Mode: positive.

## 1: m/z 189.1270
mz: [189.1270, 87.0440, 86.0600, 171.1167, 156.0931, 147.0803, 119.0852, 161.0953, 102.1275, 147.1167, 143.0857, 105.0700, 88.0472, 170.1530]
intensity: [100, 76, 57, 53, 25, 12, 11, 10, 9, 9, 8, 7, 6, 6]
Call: Composition C13H17O+; not identified further. Retention 138 s.

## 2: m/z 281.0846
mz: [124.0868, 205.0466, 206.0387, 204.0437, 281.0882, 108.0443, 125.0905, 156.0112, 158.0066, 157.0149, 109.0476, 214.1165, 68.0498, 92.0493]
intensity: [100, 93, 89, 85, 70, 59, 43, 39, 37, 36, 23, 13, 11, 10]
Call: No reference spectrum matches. Formula: undetermined. Small ions: 124.0868 C6H10N3+, 68.0498 C4H6N+. Retention 141 s.

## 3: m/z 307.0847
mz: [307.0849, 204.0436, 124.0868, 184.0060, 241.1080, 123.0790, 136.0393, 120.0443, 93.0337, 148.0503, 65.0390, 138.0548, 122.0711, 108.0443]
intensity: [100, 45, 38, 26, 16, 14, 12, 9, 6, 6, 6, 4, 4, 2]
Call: Likely Cc1cc(C)nc(NS(=O)(=O)c2ccc(NC=O)cc2)n1 (C13H14N4O3S, [M+H]+). Class: Benzene and substituted derivatives. Retention 140 s.
Peak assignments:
  307.0849 C13H15N4O3S+ precursor
  241.1080 C13H13N4O+ loss of H2O2S
  204.0436 C6H10N3O3S+
  184.0060 C7H6NO3S+ (*S(=O)(=O)c1ccc(NC=O)cc1)
  148.0503 C7H6N3O+
  138.0548 C7H8NO2+
  136.0393 C7H6NO2+
  124.0868 C6H10N3+ (*Nc1nc(C)cc(C)n1)
  123.0790 C6H9N3+•
  122.0711 C6H8N3+ (*Nc1nc(C)cc(C)n1)
  120.0443 C7H6NO+ (*c1ccc(NC=O)cc1)
  108.0443 C6H6NO+
  93.0337 C6H5O+
  65.0390 C5H5+
Ranked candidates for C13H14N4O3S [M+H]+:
  Cc1cc(C)nc(NS(=O)(=O)c2ccc(NC=O)cc2)n1 73%
  none of these 27%

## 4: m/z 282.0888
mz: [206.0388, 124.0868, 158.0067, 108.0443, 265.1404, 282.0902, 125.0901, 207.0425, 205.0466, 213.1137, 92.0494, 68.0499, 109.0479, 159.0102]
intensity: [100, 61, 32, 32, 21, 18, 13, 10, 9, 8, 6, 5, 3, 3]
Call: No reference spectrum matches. Formula: undetermined. Small ions: 124.0868 C6H10N3+, 108.0443 C6H6NO+, 92.0494 C6H6N+, 68.0499 C4H6N+. Retention 146 s.

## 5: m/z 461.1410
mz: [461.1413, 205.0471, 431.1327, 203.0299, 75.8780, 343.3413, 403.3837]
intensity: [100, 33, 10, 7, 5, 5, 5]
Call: Likely formula C21H26O10 ([M+Na]+, ion C21H26NaO10+). A better scan would help confirm this. Retention 148 s.
Peak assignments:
  461.1413 C21H26NaO10+ precursor
  205.0471 C9H10NaO4+

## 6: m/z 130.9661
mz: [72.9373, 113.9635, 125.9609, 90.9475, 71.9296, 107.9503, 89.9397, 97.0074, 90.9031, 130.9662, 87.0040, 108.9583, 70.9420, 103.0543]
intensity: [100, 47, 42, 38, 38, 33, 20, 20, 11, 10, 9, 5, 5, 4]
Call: Likely inorganic or metal-containing ion. Retention 134 s.

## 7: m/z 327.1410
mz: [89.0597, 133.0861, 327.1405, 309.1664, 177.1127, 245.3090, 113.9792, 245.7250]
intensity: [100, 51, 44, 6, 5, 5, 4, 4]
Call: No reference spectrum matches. Formula candidates: C14H24NaO7+, score 0.24. Small ions: 133.0861 C6H13O3+, 89.0597 C4H9O2+. Often a marker: 133.0861 (polyethylene glycol unit), 89.0597 (polyethylene glycol unit); isomers are possible. Retention 134 s.

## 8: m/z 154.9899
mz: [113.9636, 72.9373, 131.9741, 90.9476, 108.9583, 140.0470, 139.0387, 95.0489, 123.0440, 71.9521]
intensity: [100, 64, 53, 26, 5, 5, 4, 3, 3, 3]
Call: Likely inorganic or metal-containing ion. Retention 135 s.

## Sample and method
Sample origin: Homo sapiens
Instrument: Q Exactive
Preparation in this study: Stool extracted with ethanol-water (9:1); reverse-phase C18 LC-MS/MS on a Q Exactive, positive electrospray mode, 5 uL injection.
Sample metadata: treatment: sleep restriction/sleep loss; time: visit 1; extract: ethanol-water (9:1); method: C18 reverse phase, positive mode, Q Exactive; material: stool
Data set: ONR Primary - Stool
